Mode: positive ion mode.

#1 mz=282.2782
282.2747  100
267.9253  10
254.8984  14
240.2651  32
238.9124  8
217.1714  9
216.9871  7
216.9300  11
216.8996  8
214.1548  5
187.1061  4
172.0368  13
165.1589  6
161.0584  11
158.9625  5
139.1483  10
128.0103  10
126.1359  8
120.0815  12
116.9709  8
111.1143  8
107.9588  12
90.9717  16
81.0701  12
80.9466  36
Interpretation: Mass differences fit C2H2O to 240.2651. Low-mass fragments fit 139.1483 C10H19+, 81.0701 C6H9+. tR 846 s.

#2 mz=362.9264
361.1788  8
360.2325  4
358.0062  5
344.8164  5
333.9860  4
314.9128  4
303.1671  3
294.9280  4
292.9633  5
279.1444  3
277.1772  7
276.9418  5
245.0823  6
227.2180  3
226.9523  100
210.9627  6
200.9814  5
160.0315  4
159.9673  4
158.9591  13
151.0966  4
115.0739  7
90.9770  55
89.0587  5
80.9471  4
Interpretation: Likely inorganic or metal-containing ion. Estimated probability 0.80. tR 849 s.

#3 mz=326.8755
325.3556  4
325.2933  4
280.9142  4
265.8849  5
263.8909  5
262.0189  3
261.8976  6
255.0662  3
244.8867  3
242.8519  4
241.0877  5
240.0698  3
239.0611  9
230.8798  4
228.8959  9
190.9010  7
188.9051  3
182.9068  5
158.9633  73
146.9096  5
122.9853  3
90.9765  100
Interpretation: Likely inorganic or metal-containing ion. Estimated probability 0.80. tR 850 s.

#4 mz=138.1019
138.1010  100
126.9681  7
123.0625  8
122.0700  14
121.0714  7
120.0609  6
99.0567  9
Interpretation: Tentative composition C7H12N3+. tR 851 s.

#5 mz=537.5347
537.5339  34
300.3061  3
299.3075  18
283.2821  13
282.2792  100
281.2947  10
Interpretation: [M+H]+ of C34H68N2O2; a weak lead is N-[2-(hexadecanoylamino)ethyl]hexadecanamide, CCCCCCCCCCCCCCCC(=O)NCCNC(=O)CCCCCCCCCCCCCCC or something close to it. Class: Fatty Acyls. Estimated probability 0.68. tR 856 s.
Assigned peaks: m/z 281.2947 C18H37N2+ | m/z 282.2792 C18H36NO+ | m/z 537.5339 C34H69N2O2+ (precursor)
Possible structures for C34H68N2O2 [M+H]+ (probability): 68% N-[2-(hexadecanoylamino)ethyl]hexadecanamide, CCCCCCCCCCCCCCCC(=O)NCCNC(=O)CCCCCCCCCCCCCCC | 32% none of these

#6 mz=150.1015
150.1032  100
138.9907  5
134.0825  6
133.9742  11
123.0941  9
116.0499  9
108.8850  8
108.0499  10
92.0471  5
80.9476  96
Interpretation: Tentative composition C8H12N3+. This scan alone may not settle the call. tR 856 s.

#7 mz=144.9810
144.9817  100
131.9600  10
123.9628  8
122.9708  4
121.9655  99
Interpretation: Likely inorganic or metal-containing ion. Estimated probability 0.80. tR 858 s.

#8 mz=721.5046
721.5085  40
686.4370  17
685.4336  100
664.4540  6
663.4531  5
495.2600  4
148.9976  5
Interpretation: Tentative composition C44H70N2O4P+. Another ion of the same compound would help confirm this. Some main peaks are unassigned, so the spectrum may be mixed. tR 858 s.

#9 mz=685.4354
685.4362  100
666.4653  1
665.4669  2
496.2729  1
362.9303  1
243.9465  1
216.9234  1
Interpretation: Tentative composition C42H63NaO4P+. Another ion of the same compound would help confirm this. tR 859 s.

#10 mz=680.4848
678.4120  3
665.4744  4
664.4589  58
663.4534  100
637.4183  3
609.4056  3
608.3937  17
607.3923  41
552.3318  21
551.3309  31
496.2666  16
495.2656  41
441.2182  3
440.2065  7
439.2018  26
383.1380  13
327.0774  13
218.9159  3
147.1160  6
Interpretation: [M+NH4]+ of C42H63O4P, probably Tris(2,4-di-tert-butylphenyl)phosphate, CC(C)(C)c1ccc(OP(=O)(Oc2ccc(C(C)(C)C)cc2C(C)(C)C)Oc2ccc(C(C)(C)C)cc2C(C)(C)C)c(C(C)(C)C)c1. Estimated probability 0.77. tR 859 s.
Assigned peaks: m/z 147.1160 C11H15+ | m/z 383.1380 C22H24O4P+ | m/z 439.2018 C26H32O4P+ | m/z 495.2656 C30H40O4P+ | m/z 551.3309 C34H48O4P+ | m/z 607.3923 C38H56O4P+ (loss of C4H11N) | m/z 663.4534 C42H64O4P+ (loss of NH3)
Possible structures for C42H63O4P [M+NH4]+ (probability): 77% Tris(2,4-di-tert-butylphenyl)phosphate, CC(C)(C)c1ccc(OP(=O)(Oc2ccc(C(C)(C)C)cc2C(C)(C)C)Oc2ccc(C(C)(C)C)cc2C(C)(C)C)c(C(C)(C)C)c1 | 23% none of these

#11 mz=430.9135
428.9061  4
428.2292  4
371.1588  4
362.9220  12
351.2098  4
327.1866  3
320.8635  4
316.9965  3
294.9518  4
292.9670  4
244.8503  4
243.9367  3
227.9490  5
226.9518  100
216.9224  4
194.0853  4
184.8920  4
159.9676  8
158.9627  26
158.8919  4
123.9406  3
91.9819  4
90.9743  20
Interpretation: Likely inorganic or metal-containing ion. Estimated probability 0.80. tR 864 s.

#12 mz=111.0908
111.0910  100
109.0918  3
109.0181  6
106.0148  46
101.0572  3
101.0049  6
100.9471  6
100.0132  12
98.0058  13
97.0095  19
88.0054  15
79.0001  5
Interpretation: Tentative composition C6H11N2+. tR 865 s.

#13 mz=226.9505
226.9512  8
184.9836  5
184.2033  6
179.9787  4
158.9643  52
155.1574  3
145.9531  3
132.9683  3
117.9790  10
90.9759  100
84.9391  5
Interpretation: Likely salt cluster ion: C3H3O6Na4+. This scan alone may not settle the call. Estimated probability 0.95. tR 865 s.

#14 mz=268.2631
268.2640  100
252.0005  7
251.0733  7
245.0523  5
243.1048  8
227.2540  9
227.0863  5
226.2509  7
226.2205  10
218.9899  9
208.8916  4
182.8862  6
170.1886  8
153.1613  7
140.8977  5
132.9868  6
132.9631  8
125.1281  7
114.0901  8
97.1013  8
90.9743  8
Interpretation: Tentative composition C17H34NO+. This scan alone may not settle the call. tR 866 s.

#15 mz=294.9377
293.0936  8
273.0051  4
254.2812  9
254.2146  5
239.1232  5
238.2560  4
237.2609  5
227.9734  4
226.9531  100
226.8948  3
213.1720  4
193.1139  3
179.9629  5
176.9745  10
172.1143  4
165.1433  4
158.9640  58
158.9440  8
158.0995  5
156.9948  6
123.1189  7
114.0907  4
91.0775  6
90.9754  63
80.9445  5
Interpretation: Likely inorganic or metal-containing ion. Estimated probability 0.80. tR 867 s.

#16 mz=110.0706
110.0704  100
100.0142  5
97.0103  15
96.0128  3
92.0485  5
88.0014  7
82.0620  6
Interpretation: Ion C5H8N3+, likely [M+H]+ of C5H7N3; structure open. tR 868 s.

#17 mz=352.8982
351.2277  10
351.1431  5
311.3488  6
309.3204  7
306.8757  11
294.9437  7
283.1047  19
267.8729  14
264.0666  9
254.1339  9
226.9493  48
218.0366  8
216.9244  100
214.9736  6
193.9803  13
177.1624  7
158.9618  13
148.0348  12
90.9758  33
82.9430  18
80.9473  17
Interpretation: Likely inorganic or metal-containing ion. Estimated probability 0.80. tR 869 s.

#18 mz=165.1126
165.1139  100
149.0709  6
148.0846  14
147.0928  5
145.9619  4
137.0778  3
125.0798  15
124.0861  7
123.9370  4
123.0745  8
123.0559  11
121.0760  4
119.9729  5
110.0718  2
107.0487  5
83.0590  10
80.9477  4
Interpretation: Tentative composition C8H13N4+. This scan alone may not settle the call. tR 872 s.

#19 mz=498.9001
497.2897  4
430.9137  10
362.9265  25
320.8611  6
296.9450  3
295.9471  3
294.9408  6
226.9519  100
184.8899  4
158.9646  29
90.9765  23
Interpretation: Likely inorganic or metal-containing ion. Estimated probability 0.80. tR 874 s.

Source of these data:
Source: Citrus sinensis
Instrument: maXis 4G
Preparation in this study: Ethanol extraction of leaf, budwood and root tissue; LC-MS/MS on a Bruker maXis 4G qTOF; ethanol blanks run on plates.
Run details: genotype: rootstock Swingle; extract: ethanol; strain: Valencia scion; material: Roots; disease rating: 3.5; setting: orchard grove
Title: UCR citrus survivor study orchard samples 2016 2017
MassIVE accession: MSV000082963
